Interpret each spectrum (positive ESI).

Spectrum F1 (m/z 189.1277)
53.0039:3 56.9652:3 122.8470:3 133.0650:100[C9H9O+] 147.0925:5 148.0871:4 149.0226:4 172.0872:3 189.1278:78[C13H17O+ precursor]
Call: C13H17O+; most likely C13H16O as [M+H]+. No structure assigned. This scan alone may not settle the call. RT 7.3 min.

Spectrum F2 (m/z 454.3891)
56.9393:2 60.0813:15[C3H10N+] 65.0629:2 84.0720:2 85.0286:100[C4H5O2+] 86.9179:2 93.9741:2 253.9033:2 299.9388:2 444.7726:3 454.3886:39[C27H52NO4+ precursor]
Call: Ion formula probably C27H52NO4+. RT 7.5 min.

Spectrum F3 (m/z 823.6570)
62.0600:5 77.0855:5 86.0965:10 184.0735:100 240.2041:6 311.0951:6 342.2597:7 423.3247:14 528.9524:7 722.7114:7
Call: Low-mass fragments fit 86.0965 C5H12N+, 62.0600 C2H8NO+. Formula: undetermined. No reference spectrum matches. RT 8.8 min.

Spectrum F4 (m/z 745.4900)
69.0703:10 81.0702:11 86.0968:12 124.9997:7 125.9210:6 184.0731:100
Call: Low-mass fragments fit 86.0968 C5H12N+, 81.0702 C6H9+, 69.0703 C5H9+. Ranked ion formulas (unconfirmed): C35H75N2O10P2+ 0.12. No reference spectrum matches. RT 9.1 min.

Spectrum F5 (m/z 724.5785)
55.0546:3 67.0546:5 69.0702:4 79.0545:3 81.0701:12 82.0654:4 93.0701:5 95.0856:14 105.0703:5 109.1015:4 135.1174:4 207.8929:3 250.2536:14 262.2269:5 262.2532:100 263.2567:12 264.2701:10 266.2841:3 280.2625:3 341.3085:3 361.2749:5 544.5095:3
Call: Low-mass fragments fit 105.0703 C8H9+, 95.0856 C7H11+, 93.0701 C7H9+, 81.0701 C6H9+, 67.0546 C5H7+. Formula: undetermined. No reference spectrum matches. RT 9.5 min.

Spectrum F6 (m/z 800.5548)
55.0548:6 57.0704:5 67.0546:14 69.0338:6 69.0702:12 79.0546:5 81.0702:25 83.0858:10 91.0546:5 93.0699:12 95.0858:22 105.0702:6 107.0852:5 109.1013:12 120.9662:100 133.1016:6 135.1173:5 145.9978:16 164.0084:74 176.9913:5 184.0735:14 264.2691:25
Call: Low-mass fragments fit 133.1016 C10H13+, 109.1013 C8H13+, 107.0852 C8H11+, 105.0702 C8H9+, 95.0858 C7H11+, 93.0699 C7H9+, 91.0546 C7H7+, 83.0858 C6H11+, 81.0702 C6H9+, 79.0546 C6H7+, 69.0702 C5H9+, 69.0338 C4H5O+, 67.0546 C5H7+, 57.0704 C4H9+, 55.0548 C4H7+. Formula: undetermined. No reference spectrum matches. RT 11.8 min.

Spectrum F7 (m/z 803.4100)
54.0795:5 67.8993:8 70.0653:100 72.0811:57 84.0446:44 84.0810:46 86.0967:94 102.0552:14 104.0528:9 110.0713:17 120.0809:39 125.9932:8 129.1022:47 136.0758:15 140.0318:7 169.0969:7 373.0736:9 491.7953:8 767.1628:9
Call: Low-mass fragments fit 169.0969 C8H13N2O2+, 136.0758 C8H10NO+, 129.1022 C6H13N2O+, 120.0809 C8H10N+, 110.0713 C5H8N3+, 102.0552 C4H8NO2+, 86.0967 C5H12N+, 84.0810 C5H10N+, 84.0446 C4H6NO+, 72.0811 C4H10N+, 70.0653 C4H8N+. Often a marker: 120.0809 (phenylalanine immonium), 110.0713 (histidine immonium), 86.0967 (leucine or isoleucine immonium); isomers are possible. Formula: undetermined. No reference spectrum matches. RT 12.0 min.

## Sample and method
Species: Mus musculus
MS platform: Q Exactive
Preparation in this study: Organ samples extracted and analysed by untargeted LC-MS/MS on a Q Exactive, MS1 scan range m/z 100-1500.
Sample metadata: material: brain; sex: female
Dataset: ABX 3D Mouse Plates 22-28
